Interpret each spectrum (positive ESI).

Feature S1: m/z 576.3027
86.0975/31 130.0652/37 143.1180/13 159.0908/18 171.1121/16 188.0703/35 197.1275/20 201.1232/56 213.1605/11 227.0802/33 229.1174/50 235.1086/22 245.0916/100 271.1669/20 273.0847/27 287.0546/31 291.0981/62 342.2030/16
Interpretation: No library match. Formula: undetermined. Small ions: 159.0908 C10H11N2+, 143.1180 C7H15N2O+, 130.0652 C9H8N+. Commonly read as 159.0908 (tryptophan immonium), 130.0652 (indole methylene), though other structures fit. tR 187 s.

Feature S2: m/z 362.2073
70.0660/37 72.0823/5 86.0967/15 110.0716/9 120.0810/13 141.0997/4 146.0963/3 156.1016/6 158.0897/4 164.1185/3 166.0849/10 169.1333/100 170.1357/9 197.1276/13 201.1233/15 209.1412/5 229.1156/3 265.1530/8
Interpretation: [M+H]+ of C19H27N3O4; a weak lead is Pro-Val-Phe, CC(C)C(NC(=O)C1CCCN1)C(=O)NC(Cc1ccccc1)C(=O)O or something close to it. tR 178 s.
Peak formulas, by exact mass: 70.0660 = C4H8N+ | 86.0967 = C5H12N+ | 110.0716 = C5H8N3+ | 156.1016 = C8H14NO2+ | 169.1333 = C9H17N2O+ (loss of C10H11NO3) | 197.1276 = C10H17N2O2+ (loss of C9H11NO2) | 201.1233 = C9H17N2O3+ (loss of C10H11NO) | 265.1530 = C14H21N2O3+ (loss of C5H7NO)
Candidates for C19H27N3O4 [M+H]+, with the chance of each: Pro-Val-Phe, CC(C)C(NC(=O)C1CCCN1)C(=O)NC(Cc1ccccc1)C(=O)O (52%) | not listed (48%)

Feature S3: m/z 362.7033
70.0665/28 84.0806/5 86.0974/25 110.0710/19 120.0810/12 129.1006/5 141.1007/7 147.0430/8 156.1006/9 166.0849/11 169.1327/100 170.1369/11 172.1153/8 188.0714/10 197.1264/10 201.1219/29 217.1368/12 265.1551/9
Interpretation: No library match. Formula: undetermined. Small ions: 110.0710 C5H8N3+, 84.0806 C5H10N+. Commonly read as 110.0710 (histidine immonium), though other structures fit. tR 177 s.

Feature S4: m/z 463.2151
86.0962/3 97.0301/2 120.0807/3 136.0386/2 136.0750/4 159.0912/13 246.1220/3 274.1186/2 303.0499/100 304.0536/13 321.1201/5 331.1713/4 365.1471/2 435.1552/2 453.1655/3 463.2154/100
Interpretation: Ion formula C19H36NaO11+; adduct and structure open. A better scan would help confirm this. Much of the strong signal is not assigned to this ion. tR 197 s.

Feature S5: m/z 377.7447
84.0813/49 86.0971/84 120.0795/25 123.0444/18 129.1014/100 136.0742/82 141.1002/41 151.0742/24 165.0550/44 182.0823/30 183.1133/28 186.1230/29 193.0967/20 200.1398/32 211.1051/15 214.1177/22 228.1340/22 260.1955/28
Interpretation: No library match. Formula: undetermined. Small ions: 123.0444 C7H7O2+, 86.0971 C5H12N+, 84.0813 C5H10N+. Commonly read as 86.0971 (leucine or isoleucine immonium), 84.0813 (lysine or pipecolate immonium), though other structures fit. tR 191 s.

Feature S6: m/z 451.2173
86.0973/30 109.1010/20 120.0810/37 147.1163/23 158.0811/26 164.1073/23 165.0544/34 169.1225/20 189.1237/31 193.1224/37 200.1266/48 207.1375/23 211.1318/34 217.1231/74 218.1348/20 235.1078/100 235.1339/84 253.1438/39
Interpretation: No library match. Formula: undetermined. Small ions: 169.1225 C10H17O2+, 164.1073 C10H14NO+, 158.0811 C7H12NO3+, 147.1163 C11H15+, 109.1010 C8H13+, 86.0973 C5H12N+. Commonly read as 86.0973 (leucine or isoleucine immonium), though other structures fit. tR 184 s.

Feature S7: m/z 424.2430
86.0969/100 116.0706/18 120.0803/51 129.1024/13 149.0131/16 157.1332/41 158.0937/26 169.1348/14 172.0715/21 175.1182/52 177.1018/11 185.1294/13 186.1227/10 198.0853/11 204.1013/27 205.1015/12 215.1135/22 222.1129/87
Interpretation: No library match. Formula: undetermined. Small ions: 129.1024 C6H13N2O+, 116.0706 C5H10NO2+, 86.0969 C5H12N+. Commonly read as 86.0969 (leucine or isoleucine immonium), though other structures fit. tR 189 s.

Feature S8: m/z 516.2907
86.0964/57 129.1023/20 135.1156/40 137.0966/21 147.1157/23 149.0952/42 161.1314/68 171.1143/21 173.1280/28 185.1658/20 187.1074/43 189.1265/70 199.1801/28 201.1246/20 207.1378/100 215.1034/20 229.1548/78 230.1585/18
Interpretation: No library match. Formula: undetermined. Small ions: 161.1314 C12H17+, 137.0966 C9H13O+, 129.1023 C6H13N2O+, 86.0964 C5H12N+. Commonly read as 86.0964 (leucine or isoleucine immonium), though other structures fit. tR 181 s.

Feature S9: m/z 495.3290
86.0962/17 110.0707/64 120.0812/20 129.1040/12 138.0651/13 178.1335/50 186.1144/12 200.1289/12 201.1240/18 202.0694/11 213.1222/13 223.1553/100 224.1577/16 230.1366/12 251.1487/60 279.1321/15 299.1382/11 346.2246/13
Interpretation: Ion C24H43N6O5+, likely [M+H]+ of C24H42N6O5; structure open. A better scan would help confirm this. tR 184 s.
Peak formulas, by exact mass: 86.0962 = C5H12N+ | 110.0707 = C5H8N3+ | 178.1335 = C10H16N3+ | 186.1144 = C12H14N2+• | 200.1289 = C10H18NO3+ | 201.1240 = C9H17N2O3+ | 202.0694 = C6H10N4O4+• | 213.1222 = C10H17N2O3+ | 223.1553 = C11H19N4O+ | 251.1487 = C12H19N4O2+

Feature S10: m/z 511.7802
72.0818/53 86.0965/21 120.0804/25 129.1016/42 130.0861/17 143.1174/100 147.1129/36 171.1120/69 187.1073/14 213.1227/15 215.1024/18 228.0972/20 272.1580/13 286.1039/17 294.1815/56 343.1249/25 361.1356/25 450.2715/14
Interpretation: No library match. Formula: undetermined. Small ions: 147.1129 C6H15N2O2+, 86.0965 C5H12N+. Commonly read as 86.0965 (leucine or isoleucine immonium), though other structures fit. tR 183 s.

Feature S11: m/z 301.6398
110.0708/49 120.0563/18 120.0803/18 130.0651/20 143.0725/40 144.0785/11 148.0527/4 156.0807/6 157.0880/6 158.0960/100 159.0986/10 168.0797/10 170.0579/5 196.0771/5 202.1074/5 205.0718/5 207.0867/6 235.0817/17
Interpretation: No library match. Formula: undetermined. tR 190 s.

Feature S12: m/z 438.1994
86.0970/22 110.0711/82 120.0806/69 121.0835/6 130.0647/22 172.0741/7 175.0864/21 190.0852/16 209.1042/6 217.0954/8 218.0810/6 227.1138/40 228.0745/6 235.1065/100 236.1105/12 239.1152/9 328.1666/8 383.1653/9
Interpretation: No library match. Formula: undetermined. Small ions: 130.0647 C9H8N+, 86.0970 C5H12N+. Commonly read as 130.0647 (indole methylene), 86.0970 (leucine or isoleucine immonium), though other structures fit. tR 183 s.

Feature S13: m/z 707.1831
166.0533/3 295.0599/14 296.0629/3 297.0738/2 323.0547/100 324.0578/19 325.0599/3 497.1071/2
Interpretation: Ion formula probably C32H35O18+. tR 179 s.
Peak formulas, by exact mass: 295.0599 = C17H11O5+ | 323.0547 = C18H11O6+

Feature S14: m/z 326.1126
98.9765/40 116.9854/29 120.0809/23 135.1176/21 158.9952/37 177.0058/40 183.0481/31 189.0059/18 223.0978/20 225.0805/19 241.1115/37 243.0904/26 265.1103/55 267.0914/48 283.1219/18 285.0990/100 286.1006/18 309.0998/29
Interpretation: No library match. Formula: undetermined. Small ions: 135.1176 C10H15+. tR 185 s.

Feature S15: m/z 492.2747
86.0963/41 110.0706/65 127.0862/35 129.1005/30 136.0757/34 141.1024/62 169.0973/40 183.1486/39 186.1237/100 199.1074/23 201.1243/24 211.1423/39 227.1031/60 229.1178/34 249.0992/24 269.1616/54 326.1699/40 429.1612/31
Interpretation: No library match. Formula: undetermined. Small ions: 141.1024 C7H13N2O+, 136.0757 C8H10NO+, 110.0706 C5H8N3+, 86.0963 C5H12N+. Commonly read as 136.0757 (tyrosine immonium), 110.0706 (histidine immonium), 86.0963 (leucine or isoleucine immonium), though other structures fit. tR 198 s.

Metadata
Source given for the study: food metagenome
Acquired on: maXis
Study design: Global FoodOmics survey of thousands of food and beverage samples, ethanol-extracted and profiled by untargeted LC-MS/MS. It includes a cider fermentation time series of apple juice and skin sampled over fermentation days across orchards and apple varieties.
Time: day 15 of fermentation
Method: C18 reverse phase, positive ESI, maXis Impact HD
Strain: apple variety Ribston Pippen
Latitude and longitude as deposited: 33.07 N, 116.59 W
Material: supernatant from fermenting juice
Extract: methanol
Project: GFOP - Food - Plate1-26;28
MassIVE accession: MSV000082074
